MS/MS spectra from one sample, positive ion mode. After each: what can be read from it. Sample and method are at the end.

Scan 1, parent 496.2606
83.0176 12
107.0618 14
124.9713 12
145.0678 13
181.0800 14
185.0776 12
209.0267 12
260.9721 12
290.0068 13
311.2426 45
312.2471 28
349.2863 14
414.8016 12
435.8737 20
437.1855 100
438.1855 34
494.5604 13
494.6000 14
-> Neutral losses: C3H9N to 437.1855. Formula: undetermined. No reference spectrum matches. Eluted at 286 s.

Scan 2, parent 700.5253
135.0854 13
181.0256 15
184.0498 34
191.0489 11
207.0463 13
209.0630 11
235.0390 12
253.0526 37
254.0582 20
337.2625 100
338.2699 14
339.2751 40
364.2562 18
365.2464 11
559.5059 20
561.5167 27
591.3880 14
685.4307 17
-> A weak lead: PE 34:1, C39H76NO8P, [M+H-H2O]+. Estimated probability 0.56. Eluted at 436 s.
Peaks:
- 181.0256 C5H10O5P+
- 337.2625 C20H35NO3+•
- 338.2699 C20H36NO3+
- 559.5059 C37H67O3+

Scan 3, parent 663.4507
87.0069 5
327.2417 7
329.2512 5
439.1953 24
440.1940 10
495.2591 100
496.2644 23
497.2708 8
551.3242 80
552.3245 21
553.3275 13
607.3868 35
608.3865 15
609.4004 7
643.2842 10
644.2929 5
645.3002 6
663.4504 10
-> The ion is C42H64O4P+. A better scan would help confirm this. Some main peaks are unassigned, so the spectrum may be mixed. Eluted at 417 s.

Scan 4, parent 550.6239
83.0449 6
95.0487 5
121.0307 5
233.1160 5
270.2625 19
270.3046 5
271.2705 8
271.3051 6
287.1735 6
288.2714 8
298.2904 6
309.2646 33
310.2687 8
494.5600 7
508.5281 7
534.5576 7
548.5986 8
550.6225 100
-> Neutral losses: C4H8 to 494.5600. Formula: undetermined. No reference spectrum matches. Eluted at 410 s.

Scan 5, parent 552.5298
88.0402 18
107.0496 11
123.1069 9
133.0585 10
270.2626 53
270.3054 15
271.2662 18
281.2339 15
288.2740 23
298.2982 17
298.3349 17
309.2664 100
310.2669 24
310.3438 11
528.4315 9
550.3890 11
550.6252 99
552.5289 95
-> Small ions: 107.0496 C7H7O+, 88.0402 C3H6NO2+. Formula: undetermined. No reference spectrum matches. Eluted at 400 s.

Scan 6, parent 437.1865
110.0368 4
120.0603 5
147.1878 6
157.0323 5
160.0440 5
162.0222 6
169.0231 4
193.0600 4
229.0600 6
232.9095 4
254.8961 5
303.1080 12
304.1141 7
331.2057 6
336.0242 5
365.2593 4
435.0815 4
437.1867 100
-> Small ions: 169.0231 C6H5N2O4+. Formula: undetermined. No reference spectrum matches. Eluted at 283 s.

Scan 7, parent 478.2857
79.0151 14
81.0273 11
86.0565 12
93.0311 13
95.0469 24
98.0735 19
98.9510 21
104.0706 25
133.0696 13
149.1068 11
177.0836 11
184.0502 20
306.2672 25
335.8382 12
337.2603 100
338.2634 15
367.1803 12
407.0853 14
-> Small ions: 149.1068 C9H13N2+, 104.0706 C4H10NO2+. Formula: undetermined. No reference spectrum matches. Eluted at 302 s.

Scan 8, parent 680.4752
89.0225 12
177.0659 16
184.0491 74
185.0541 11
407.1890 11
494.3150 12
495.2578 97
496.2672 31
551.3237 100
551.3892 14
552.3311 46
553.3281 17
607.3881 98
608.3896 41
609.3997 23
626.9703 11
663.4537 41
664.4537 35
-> Best ion formula, uncertain: C42H67NO4P+. A better scan would help confirm this. Eluted at 403 s.

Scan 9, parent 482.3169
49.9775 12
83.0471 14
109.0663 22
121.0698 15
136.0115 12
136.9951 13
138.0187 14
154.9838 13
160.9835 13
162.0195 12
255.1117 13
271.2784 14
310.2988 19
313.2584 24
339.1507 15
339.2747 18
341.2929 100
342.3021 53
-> Formula: undetermined. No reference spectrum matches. Eluted at 335 s.

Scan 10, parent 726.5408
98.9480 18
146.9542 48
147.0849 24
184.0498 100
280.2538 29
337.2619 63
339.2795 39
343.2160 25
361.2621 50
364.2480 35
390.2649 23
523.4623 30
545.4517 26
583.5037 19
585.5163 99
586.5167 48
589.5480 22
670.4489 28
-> Neutral losses: C8H13NO5 to 523.4623. Formula candidates: C39H78NNaO7P+, score 0.40. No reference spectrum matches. Eluted at 353 s.

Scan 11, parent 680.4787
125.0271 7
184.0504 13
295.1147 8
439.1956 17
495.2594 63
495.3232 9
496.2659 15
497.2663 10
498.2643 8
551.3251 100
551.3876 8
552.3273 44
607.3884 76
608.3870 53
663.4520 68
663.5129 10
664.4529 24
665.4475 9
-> Best ion formula, uncertain: C42H67NO4P+. Estimated probability 0.54. Eluted at 394 s.
Peaks:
- 551.3251 C34H48O4P+
- 607.3884 C38H56O4P+
- 608.3870 C37H55NO4P+
- 663.4520 C42H64O4P+

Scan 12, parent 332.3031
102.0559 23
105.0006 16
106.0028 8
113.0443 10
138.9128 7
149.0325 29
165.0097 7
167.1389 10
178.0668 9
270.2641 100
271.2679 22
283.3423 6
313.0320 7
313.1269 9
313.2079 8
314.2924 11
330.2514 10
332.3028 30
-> Neutral losses: H2O to 314.2924. Small ions: 102.0559 C4H8NO2+. Formula: undetermined. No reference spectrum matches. Eluted at 276 s.

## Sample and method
Species: Homo sapiens
Mass spectrometer: maXis
Sample: method: C18 reversed-phase, positive ESI, maXis qTOF; material: sputum
Project: Cross Sectional CF Sputum Samples
Tags: cystic fibrosis, sputum
Accession: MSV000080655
